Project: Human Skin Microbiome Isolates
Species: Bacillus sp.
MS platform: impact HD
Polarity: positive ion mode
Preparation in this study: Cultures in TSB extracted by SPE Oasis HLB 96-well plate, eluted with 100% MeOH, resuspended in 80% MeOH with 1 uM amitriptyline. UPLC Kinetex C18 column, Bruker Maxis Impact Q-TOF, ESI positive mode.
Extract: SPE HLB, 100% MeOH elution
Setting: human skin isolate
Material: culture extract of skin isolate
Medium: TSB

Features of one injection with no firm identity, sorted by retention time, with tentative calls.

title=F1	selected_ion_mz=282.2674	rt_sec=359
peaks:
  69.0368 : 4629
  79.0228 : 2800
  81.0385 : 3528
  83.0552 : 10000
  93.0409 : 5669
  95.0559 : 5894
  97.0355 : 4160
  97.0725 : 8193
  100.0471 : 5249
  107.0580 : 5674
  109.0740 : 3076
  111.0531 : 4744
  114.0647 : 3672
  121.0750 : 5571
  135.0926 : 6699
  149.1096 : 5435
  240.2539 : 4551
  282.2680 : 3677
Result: Formula: undetermined. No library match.

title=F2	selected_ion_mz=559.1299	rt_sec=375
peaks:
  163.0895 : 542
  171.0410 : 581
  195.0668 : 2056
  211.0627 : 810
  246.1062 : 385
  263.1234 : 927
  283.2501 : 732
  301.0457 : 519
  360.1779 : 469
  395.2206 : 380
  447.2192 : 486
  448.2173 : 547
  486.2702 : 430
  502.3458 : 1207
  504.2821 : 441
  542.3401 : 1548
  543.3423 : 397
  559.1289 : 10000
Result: Tentative composition C26H25ClN6NaO3S+. A better scan would help confirm this.

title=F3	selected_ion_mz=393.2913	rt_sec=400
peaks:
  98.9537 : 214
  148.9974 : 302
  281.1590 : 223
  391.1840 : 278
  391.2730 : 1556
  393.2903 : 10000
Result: Formula candidates: C26H37N2O+, score 0.32. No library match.

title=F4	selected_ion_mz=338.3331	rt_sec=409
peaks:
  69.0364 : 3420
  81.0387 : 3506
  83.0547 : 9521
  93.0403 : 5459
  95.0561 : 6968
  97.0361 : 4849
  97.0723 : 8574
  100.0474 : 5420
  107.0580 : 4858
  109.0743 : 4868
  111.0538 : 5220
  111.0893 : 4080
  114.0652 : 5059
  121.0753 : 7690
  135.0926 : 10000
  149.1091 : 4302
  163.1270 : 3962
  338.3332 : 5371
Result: Formula: undetermined. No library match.

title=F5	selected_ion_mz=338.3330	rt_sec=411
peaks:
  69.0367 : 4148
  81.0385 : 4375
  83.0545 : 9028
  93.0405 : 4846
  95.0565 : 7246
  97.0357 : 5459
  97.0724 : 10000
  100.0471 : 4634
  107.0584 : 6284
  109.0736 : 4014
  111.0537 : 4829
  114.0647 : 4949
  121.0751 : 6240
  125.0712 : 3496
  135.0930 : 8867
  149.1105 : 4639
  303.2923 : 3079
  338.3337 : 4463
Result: Low-mass fragments fit 125.0712 C6H9N2O+. Formula: undetermined. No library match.

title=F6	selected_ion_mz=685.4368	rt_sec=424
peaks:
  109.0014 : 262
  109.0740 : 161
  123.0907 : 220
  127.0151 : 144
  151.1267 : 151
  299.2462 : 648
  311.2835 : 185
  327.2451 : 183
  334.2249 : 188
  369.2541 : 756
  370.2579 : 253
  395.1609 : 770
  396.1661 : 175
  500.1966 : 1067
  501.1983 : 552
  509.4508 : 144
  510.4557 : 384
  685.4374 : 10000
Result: Tentative composition C37H67O7P2+. A better scan would help confirm this.

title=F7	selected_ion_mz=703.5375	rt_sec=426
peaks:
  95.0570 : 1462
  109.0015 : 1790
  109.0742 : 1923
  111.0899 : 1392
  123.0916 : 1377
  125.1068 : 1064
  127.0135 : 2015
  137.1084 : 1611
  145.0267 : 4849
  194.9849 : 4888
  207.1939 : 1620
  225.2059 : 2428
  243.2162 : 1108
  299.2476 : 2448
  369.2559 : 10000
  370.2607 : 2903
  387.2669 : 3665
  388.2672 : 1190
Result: Low-mass fragments fit 125.1068 C7H13N2+, 123.0916 C7H11N2+. Formula: undetermined. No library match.

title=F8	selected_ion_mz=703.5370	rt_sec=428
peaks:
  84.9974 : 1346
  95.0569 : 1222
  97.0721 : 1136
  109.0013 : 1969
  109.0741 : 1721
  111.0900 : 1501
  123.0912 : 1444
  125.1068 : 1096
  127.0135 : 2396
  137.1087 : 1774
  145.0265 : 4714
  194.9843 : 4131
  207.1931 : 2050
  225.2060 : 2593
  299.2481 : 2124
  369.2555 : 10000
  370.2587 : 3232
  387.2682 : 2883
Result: Low-mass fragments fit 125.1068 C7H13N2+, 123.0912 C7H11N2+. Formula: undetermined. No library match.

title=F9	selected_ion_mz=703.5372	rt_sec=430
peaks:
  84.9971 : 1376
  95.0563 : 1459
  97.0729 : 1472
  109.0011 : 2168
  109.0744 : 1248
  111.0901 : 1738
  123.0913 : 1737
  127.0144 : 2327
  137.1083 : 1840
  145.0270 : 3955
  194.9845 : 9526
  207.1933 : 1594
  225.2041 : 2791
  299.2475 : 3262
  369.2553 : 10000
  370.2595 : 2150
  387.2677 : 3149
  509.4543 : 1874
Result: Low-mass fragments fit 123.0913 C7H11N2+. Formula: undetermined. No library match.

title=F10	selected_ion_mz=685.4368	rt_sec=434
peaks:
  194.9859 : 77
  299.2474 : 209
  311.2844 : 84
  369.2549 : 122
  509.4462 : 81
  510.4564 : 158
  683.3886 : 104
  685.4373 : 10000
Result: Tentative composition C37H67O7P2+. A better scan would help confirm this.

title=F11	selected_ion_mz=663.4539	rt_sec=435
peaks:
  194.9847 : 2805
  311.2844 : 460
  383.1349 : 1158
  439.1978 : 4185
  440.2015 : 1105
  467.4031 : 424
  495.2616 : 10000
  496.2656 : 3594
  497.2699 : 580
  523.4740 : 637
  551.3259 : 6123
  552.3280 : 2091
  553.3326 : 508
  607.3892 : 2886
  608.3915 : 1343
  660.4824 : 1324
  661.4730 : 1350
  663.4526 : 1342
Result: The ion is C42H64O4P+. A better scan would help confirm this.

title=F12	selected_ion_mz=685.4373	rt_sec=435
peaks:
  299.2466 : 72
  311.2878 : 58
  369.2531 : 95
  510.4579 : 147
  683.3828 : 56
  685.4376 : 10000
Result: Tentative composition C37H67O7P2+. A better scan would help confirm this.

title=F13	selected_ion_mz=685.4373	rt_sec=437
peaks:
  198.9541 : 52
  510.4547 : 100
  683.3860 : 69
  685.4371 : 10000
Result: Tentative composition C37H67O7P2+. A better scan would help confirm this.

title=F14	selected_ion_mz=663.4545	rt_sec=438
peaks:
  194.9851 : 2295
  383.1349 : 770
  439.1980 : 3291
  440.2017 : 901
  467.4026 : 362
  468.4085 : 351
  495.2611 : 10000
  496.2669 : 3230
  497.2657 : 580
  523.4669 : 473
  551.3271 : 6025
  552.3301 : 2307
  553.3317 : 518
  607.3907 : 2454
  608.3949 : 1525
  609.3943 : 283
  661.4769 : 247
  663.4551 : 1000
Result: The ion is C42H64O4P+. A better scan would help confirm this.

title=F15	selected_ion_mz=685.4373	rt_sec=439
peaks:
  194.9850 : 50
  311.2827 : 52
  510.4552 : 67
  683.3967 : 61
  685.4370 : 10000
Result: Tentative composition C37H67O7P2+. A better scan would help confirm this. Estimated probability 0.88.

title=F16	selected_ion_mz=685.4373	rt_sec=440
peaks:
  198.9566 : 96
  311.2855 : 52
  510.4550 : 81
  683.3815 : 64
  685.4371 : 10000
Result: Tentative composition C37H67O7P2+. A better scan would help confirm this. Estimated probability 0.86.
Annotated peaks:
- 198.9566 C3H5O6P2+
- 685.4371 precursor

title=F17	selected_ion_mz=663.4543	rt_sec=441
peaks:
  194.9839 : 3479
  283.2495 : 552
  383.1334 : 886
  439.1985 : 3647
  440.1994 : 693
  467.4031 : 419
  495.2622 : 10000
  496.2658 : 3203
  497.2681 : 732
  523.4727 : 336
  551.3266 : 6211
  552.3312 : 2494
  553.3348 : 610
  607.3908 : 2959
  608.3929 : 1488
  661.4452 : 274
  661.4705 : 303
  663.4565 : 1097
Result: The ion is C42H64O4P+. A better scan would help confirm this.

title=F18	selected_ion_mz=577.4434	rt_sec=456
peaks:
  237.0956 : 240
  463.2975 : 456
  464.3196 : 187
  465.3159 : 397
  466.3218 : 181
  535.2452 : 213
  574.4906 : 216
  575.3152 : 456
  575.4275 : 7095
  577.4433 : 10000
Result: Formula candidates: C30H61N2O8+, score 0.14. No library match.

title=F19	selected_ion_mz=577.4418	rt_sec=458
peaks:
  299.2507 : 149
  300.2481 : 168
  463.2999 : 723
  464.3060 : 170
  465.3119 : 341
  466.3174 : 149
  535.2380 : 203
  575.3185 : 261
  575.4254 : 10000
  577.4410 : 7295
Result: Formula candidates: C42H57O+, score 0.65. The first would be C42H56O as [M+H]+. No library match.

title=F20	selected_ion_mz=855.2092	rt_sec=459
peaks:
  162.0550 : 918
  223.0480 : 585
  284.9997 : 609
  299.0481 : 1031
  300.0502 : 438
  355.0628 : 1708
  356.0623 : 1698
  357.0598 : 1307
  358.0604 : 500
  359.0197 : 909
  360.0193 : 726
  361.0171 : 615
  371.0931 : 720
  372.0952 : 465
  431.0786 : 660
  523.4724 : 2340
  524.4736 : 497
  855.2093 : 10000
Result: Tentative composition C42H40NaO18+. A better scan would help confirm this. Estimated probability 0.76.
Annotated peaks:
- 355.0628 C13H16NaO10+
- 357.0598 C18H13O8+
- 361.0171 C14H10NaO10+
- 431.0786 C15H20NaO13+
- 855.2093 precursor

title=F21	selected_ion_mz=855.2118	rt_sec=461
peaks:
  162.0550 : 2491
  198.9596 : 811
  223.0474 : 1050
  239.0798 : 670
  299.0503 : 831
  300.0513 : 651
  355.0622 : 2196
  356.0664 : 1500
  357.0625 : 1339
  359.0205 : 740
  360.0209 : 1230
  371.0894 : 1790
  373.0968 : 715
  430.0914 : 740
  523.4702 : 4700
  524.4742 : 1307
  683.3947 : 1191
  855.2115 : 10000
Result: Tentative composition C42H40NaO18+. A better scan would help confirm this.

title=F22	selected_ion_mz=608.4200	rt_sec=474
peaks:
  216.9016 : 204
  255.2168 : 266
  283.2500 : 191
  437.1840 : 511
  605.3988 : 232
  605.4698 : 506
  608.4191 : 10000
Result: Tentative composition C31H64NO6P2+. A better scan would help confirm this.

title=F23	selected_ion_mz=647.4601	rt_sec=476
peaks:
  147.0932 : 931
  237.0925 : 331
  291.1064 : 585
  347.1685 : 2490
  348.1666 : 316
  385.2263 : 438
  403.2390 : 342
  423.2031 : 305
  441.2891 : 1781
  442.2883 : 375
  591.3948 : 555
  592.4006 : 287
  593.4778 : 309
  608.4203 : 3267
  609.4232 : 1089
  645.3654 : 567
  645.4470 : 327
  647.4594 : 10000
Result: Tentative composition C42H64O3P+. The call may need more than this one scan.

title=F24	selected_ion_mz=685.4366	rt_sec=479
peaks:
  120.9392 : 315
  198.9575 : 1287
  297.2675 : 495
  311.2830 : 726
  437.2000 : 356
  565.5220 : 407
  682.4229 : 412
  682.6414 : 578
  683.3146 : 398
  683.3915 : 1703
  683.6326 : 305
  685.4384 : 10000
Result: The ion is C42H63NaO4P+. This ion alone may not settle the call.

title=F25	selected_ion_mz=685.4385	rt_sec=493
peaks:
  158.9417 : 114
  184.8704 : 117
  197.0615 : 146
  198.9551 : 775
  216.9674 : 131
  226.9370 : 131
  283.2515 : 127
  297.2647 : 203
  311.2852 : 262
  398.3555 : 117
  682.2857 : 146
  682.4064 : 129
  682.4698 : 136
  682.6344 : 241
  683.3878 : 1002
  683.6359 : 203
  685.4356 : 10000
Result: Tentative composition C42H63NaO4P+. This ion alone may not settle the call.
